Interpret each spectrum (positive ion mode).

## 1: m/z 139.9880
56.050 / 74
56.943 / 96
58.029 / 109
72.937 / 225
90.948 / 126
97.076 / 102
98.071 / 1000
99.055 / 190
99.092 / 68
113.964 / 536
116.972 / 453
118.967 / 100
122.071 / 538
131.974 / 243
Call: Likely inorganic or metal-containing ion. A better scan would help confirm this. tR 340 s.

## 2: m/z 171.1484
59.061 / 287 C2H7N2+ (loss of C7H12O)
70.065 / 220 C4H8N+ (loss of C5H11NO)
72.045 / 632 C3H6NO+ (loss of C6H13N)
83.060 / 184 C4H7N2+ (loss of C5H12O)
85.076 / 260 C4H9N2+ (loss of C5H10O)
89.071 / 928 C3H9N2O+ (loss of C6H10)
91.029 / 191
100.112 / 192 C6H14N+ (loss of C3H5NO)
111.092 / 289 C6H11N2+ (loss of C3H8O)
113.107 / 371 C6H13N2+ (loss of C3H6O)
126.103 / 333
132.056 / 256
154.136 / 287
171.152 / 1000
Call: Ion C9H19N2O+, likely [M+H]+ of C9H18N2O; structure open. A better scan would help confirm this. tR 348 s.

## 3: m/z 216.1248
81.045 / 213 C4H5N2+ (loss of C7H9N3)
95.061 / 232 C5H7N2+ (loss of C6H7N3)
110.071 / 239 C5H8N3+ (loss of C6H6N2)
122.071 / 302 C6H8N3+ (loss of C5H6N2)
134.071 / 943 C7H8N3+ (loss of C4H6N2)
135.068 / 405 C6H7N4+ (loss of C5H7N)
136.089 / 385 C7H10N3+ (loss of C4H4N2)
149.083 / 250 C7H9N4+ (loss of C4H5N)
173.082 / 303 C9H9N4+ (loss of C2H5N)
175.098 / 964 C9H11N4+ (loss of C2H3N)
176.095 / 470 C8H10N5+ (loss of C3H4)
176.108 / 519
180.077 / 326
216.125 / 1000 C11H14N5+ precursor
Call: The ion is C11H14N5+. A better scan would help confirm this. tR 349 s.

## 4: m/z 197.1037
70.065 / 413 C4H8N+ (loss of C4H5N3O2)
85.076 / 423 C4H9N2+ (loss of C4H4N2O2)
110.071 / 629 C5H8N3+ (loss of C3H5NO2)
111.092 / 441 C6H11N2+ (loss of C2H2N2O2)
112.087 / 427 C5H10N3+ (loss of C3H3NO2)
113.082 / 486 C4H9N4+ (loss of C4H4O2)
114.103 / 266 C5H12N3+ (loss of C3HNO2)
137.082 / 808 C6H9N4+ (loss of C2H4O2)
138.105 / 295 C7H12N3+ (loss of CHNO2)
151.100 / 344
153.114 / 369 C7H13N4+ (loss of CO2)
155.093 / 550 C6H11N4O+ (loss of C2H2O)
179.093 / 1000 C8H11N4O+ (loss of H2O)
197.107 / 199
Call: Ion C8H13N4O2+, likely [M+H]+ of C8H12N4O2; structure open. tR 343 s.

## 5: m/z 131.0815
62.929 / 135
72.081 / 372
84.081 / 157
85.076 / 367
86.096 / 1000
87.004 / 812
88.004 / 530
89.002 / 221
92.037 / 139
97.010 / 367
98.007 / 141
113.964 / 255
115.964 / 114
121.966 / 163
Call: Tentative composition C5H11N2O2+. Much of the strong signal is not assigned to this ion. tR 357 s.

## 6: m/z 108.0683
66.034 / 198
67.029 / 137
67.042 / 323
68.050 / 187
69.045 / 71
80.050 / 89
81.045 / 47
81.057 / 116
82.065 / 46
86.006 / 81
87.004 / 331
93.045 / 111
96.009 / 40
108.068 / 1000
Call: Neutral losses: HCN to 81.057. By mass alone: 69.045 C3H5N2+, 67.029 C3H3N2+. tR 347 s.

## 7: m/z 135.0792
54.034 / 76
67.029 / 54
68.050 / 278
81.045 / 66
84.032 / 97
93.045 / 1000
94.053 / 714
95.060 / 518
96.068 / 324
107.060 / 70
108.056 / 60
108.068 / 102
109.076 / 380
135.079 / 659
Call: Tentative composition C9H11O+. A better scan would help confirm this. Much of the strong signal is not assigned to this ion. tR 344 s.

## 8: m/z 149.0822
66.034 / 18
67.029 / 1000 C3H3N2+ (loss of C4H6N2)
68.033 / 41
68.050 / 40
81.045 / 34
107.060 / 67 C6H7N2+ (loss of CH2N2)
108.056 / 41 C5H6N3+ (loss of C2H3N)
108.068 / 124
109.076 / 73 C6H9N2+ (loss of CN2)
110.072 / 29
110.084 / 28
111.079 / 37
122.071 / 60 C6H8N3+ (loss of HCN)
149.082 / 137 C7H9N4+ precursor
Call: Ion C7H9N4+, likely [M+H]+ of C7H8N4; structure open. tR 351 s.
Structure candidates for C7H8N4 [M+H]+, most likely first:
  0.23 (2,6-dimethylpyrimidin-4-yl)cyanamide, Cc1cc(NC#N)nc(C)n1
  0.14 (4,6-Dimethylpyrimidin-2-yl)cyanamide, Cc1cc(C)nc(NC#N)n1
  0.10 5,7-dimethyl-[1,2,4]triazolo[1,5-a]pyrimidine, Cc1cc(C)n2ncnc2n1
  0.53 other

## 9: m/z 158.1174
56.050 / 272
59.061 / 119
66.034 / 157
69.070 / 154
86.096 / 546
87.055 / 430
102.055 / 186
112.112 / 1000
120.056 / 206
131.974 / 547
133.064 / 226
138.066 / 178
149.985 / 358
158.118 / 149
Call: The ion is C8H16NO2+. tR 343 s.

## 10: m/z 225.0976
90.977 / 362
113.082 / 325 C4H9N4+ (loss of C5H4O3)
114.956 / 175
115.964 / 139
117.980 / 499
137.082 / 853 C6H9N4+ (loss of C3H4O3)
141.077 / 186 C5H9N4O+ (loss of C4H4O2)
155.093 / 254 C6H11N4O+ (loss of C3H2O2)
161.082 / 174 C8H9N4+ (loss of CH2O2 + H2O)
161.970 / 543
165.077 / 641 C7H9N4O+ (loss of C2H4O2)
179.093 / 1000 C8H11N4O+ (loss of CH2O2)
183.091 / 445
197.106 / 192
Call: Tentative composition C9H13N4O3+. A better scan would help confirm this. tR 356 s.

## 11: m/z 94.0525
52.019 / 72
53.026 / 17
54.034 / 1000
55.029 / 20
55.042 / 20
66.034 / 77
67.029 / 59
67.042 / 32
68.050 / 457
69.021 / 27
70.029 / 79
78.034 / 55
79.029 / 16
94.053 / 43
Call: By mass alone: 67.029 C3H3N2+, 54.034 C3H4N+, 52.019 C3H2N+. tR 345 s.

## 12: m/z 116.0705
55.055 / 65 C4H7+ (loss of CH3NO2)
56.050 / 133 C3H6N+ (loss of C2H4O2)
58.066 / 99 C3H8N+ (loss of C2H2O2)
59.037 / 123
59.061 / 105
60.045 / 80 C2H6NO+ (loss of C3H4O)
70.065 / 1000 C4H8N+ pyrrolinium (proline/pyrrolidine immonium)
71.069 / 66
72.081 / 471 C4H10N+ (loss of CO2)
73.076 / 254
74.060 / 68 C3H8NO+ (loss of C2H2O)
75.055 / 292
100.112 / 260
116.071 / 149 C5H10NO2+ precursor
Call: [M+H]+ of C5H9NO2, probably Proline, O=C(O)C1CCCN1. tR 342 s.
Structure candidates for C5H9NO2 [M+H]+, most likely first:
  0.71 Proline, O=C(O)C1CCCN1
  0.05 2-(prop-1-enylamino)acetic acid, CC=CNCC(=O)O
  0.24 other

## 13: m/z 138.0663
56.050 / 584 C3H6N+ (loss of C3H2N2O)
69.045 / 246 C3H5N2+ (loss of C3H3NO)
70.065 / 142 C4H8N+ (loss of C2N2O)
81.045 / 168 C4H5N2+ (loss of C2H3NO)
95.060 / 268 C5H7N2+ (loss of HNCO)
96.056 / 322 C4H6N3+ (loss of C2H2O)
97.076 / 503
98.071 / 1000
99.055 / 158 C4H7N2O+ (loss of C2HN)
111.055 / 458 C5H7N2O+ (loss of HCN)
116.972 / 244
121.076 / 193
122.071 / 708
138.066 / 331 C6H8N3O+ precursor
Call: Tentative composition C6H8N3O+. tR 349 s.

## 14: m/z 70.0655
53.003 / 5
53.039 / 10 C4H5+ (loss of NH3)
54.034 / 53 C3H4N+ (loss of CH4)
55.042 / 31
55.935 / 10
56.050 / 18 C3H6N+ (loss of CH2)
68.050 / 53
70.065 / 1000 C4H8N+ precursor
Call: Ion C4H8N+, likely [M+H]+ of C4H7N; structure open. tR 339 s.
Structure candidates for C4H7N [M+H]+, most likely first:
  0.15 1-Pyrroline, C1=NCCC1
  0.04 2-methylcyclopropan-1-imine, CC1CC1=N
  0.81 other

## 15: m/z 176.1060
82.053 / 818
83.061 / 86
93.045 / 99
94.053 / 204
95.060 / 434
108.068 / 173
120.056 / 130
134.071 / 536
135.079 / 1000 C9H11O+ (loss of C2H3N)
136.086 / 127
137.082 / 63
153.090 / 61
161.082 / 166
176.106 / 894 C11H14NO+ precursor
Call: Tentative composition C11H14NO+. This ion alone may not settle the call. tR 341 s.

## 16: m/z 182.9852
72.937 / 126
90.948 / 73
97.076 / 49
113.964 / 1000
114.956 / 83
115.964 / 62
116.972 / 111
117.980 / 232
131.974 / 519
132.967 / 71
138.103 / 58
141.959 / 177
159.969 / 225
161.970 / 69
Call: Likely inorganic or metal-containing ion. tR 353 s.

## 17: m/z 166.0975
56.050 / 75 C3H6N+ (loss of C5H6N2O)
59.061 / 125 C2H7N2+ (loss of C6H5NO)
83.060 / 200 C4H7N2+ (loss of C4H5NO)
85.076 / 74 C4H9N2+ (loss of C4H3NO)
109.076 / 206 C6H9N2+ (loss of C2H3NO)
111.092 / 101 C6H11N2+ (loss of C2HNO)
115.964 / 93
120.081 / 98
122.071 / 139 C6H8N3+ (loss of C2H4O)
124.087 / 697 C6H10N3+ (loss of C2H2O)
125.082 / 1000
148.087 / 101 C8H10N3+ (loss of H2O)
150.103 / 184
166.097 / 225 C8H12N3O+ precursor
Call: Ion C8H12N3O+, likely [M+H]+ of C8H11N3O; structure open. A better scan would help confirm this. tR 339 s.
Structure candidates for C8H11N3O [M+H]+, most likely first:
  0.08 N-(2,5-dimethylpyrimidin-4-yl)acetamide, CC(=O)Nc1nc(C)ncc1C (in silico)
  0.04 CC(=O)Nc1cnc(C)nc1C (in silico)
  0.03 CC(=O)Nc1nc(C)cnc1C (in silico)
  0.85 other

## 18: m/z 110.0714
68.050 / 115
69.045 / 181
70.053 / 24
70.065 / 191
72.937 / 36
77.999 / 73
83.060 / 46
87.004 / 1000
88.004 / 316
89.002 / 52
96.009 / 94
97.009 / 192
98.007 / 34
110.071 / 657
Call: The ion is C5H8N3+. A better scan would help confirm this. Much of the strong signal is not assigned to this ion. tR 343 s.

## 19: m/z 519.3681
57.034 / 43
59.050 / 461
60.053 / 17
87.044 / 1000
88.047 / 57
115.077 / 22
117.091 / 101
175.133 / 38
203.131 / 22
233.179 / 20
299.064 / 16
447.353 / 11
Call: By mass alone: 87.044 C4H7O2+, 59.050 C3H7O+. tR 344 s.

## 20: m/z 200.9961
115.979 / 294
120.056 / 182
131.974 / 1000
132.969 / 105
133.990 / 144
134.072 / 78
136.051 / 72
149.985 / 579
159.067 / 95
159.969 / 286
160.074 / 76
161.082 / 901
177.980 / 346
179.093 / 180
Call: Likely iron adduct ion: FeC5H9N2O3+. tR 340 s.

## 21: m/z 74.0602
56.050 / 459 C3H6N+ (loss of H2O)
57.034 / 39 C3H5O+ (loss of NH3)
57.045 / 22
57.053 / 20
58.029 / 29 C2H4NO+ (loss of CH4)
59.037 / 11
74.060 / 1000 C3H8NO+ precursor
Call: Ion C3H8NO+, likely [M+H]+ of C3H7NO; structure open. tR 347 s.
Structure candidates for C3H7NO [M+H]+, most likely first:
  0.42 Aminoacetone, CC(=O)CN
  0.06 Acetone oxime, CC(C)=NO
  0.03 N-Methylacetamide, CNC(C)=O
  0.03 3-Aminopropanal, NCCC=O
  0.46 other

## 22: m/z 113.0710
54.034 / 175 C3H4N+ (loss of C2H5NO)
70.053 / 150
70.065 / 613 C4H8N+ (loss of HNCO)
71.061 / 272 C3H7N2+ (loss of C2H2O)
72.081 / 171
72.937 / 321
83.060 / 1000 C4H7N2+ (loss of CH2O)
89.002 / 252
90.001 / 135
95.060 / 159 C5H7N2+ (loss of H2O)
96.081 / 272
97.076 / 150
98.007 / 196
113.071 / 159 C5H9N2O+ precursor
Call: Ion C5H9N2O+, likely [M+H]+ of C5H8N2O; structure open. tR 341 s.

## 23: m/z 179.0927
95.060 / 270 C5H7N2+ (loss of C3H4N2O)
97.076 / 105 C5H9N2+ (loss of C3H2N2O)
110.071 / 86 C5H8N3+ (loss of C3H3NO)
111.968 / 235
114.959 / 67
116.972 / 131
119.049 / 66
120.056 / 65 C6H6N3+ (loss of C2H5NO)
129.979 / 117
136.087 / 100 C7H10N3+ (loss of HNCO)
137.082 / 1000 C6H9N4+ (loss of C2H2O)
138.102 / 102
139.098 / 101
179.093 / 157 C8H11N4O+ precursor
Call: Ion C8H11N4O+, likely [M+H]+ of C8H10N4O; structure open. tR 338 s.

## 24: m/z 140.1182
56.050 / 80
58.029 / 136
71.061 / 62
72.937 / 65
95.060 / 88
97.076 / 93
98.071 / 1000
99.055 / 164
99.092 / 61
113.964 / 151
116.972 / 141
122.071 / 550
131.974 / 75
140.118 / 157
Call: Ion C7H14N3+, likely [M+H]+ of C7H13N3; structure open. tR 354 s.

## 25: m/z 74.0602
56.050 / 494 C3H6N+ (loss of H2O)
57.034 / 37 C3H5O+ (loss of NH3)
57.045 / 23
57.053 / 23
58.029 / 25 C2H4NO+ (loss of CH4)
59.037 / 12
74.060 / 1000 C3H8NO+ precursor
Call: Ion C3H8NO+, likely [M+H]+ of C3H7NO; structure open. tR 358 s.
Structure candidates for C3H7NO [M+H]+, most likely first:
  0.42 Aminoacetone, CC(=O)CN
  0.06 Acetone oxime, CC(C)=NO
  0.03 N-Methylacetamide, CNC(C)=O
  0.03 3-Aminopropanal, NCCC=O
  0.46 other

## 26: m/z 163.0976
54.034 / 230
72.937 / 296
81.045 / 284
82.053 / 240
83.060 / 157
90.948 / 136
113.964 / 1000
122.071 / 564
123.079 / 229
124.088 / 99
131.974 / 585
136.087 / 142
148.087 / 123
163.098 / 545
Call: Tentative composition C8H11N4+. tR 338 s.

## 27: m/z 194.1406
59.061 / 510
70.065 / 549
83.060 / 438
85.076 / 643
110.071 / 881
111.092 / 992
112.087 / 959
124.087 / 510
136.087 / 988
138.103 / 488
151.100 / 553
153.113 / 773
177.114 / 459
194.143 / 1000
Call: Tentative formulas, best first: C9H16N5+ (score 0.87, explains 100%). The first would be C9H15N5 as [M+H]+. Assuming C9H16N5+: fragments: 153.113 C7H13N4+, 151.100 C7H11N4+, 138.103 C7H12N3+, 136.087 C7H10N3+, 124.087 C6H10N3+, 112.087 C5H10N3+, 111.092 C6H11N2+, 110.071 C5H8N3+, 85.076 C4H9N2+, 83.060 C4H7N2+, 70.065 C4H8N+, 59.061 C2H7N2+. Neutral losses: NH3 to 177.114. tR 351 s.

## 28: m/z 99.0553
54.034 / 75 C3H4N+ (loss of CH3NO)
55.055 / 61
56.050 / 555 C3H6N+ (loss of HNCO)
57.045 / 258 C2H5N2+ (loss of C2H2O)
58.029 / 127 C2H4NO+ (loss of C2H3N)
58.053 / 140
58.066 / 204
59.061 / 277
72.045 / 721 C3H6NO+ (loss of HCN)
72.068 / 147
81.046 / 160 C4H5N2+ (loss of H2O)
82.065 / 501
85.040 / 97 C3H5N2O+ (loss of CH2)
99.055 / 1000 C4H7N2O+ precursor
Call: Ion C4H7N2O+, likely [M+H]+ of C4H6N2O; structure open. tR 348 s.

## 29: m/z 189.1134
67.029 / 457 C3H3N2+ (loss of C7H10N2)
80.050 / 389 C5H6N+ (loss of C5H7N3)
81.045 / 100 C4H5N2+ (loss of C6H8N2)
107.060 / 424 C6H7N2+ (loss of C4H6N2)
108.056 / 247 C5H6N3+ (loss of C5H7N)
122.071 / 168 C6H8N3+ (loss of C4H5N)
124.087 / 285 C6H10N3+ (loss of C4H3N)
147.066 / 222 C7H7N4+ (loss of C3H6)
148.087 / 584 C8H10N3+ (loss of C2H3N)
149.082 / 1000 C7H9N4+ (loss of C3H4)
150.090 / 136
163.098 / 91 C8H11N4+ (loss of C2H2)
173.082 / 128 C9H9N4+ (loss of CH4)
189.114 / 474 C10H13N4+ precursor
Call: Tentative composition C10H13N4+. tR 354 s.

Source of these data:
Mass spectrometer: Q-Exactive
Study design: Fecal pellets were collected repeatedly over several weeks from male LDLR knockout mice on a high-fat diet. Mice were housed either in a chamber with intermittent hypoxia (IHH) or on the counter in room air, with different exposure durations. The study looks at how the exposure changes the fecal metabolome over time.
Run details: run type: blank
Project: Mouse Fecal Metabolites
Keywords: Mouse, Fecal, Feces
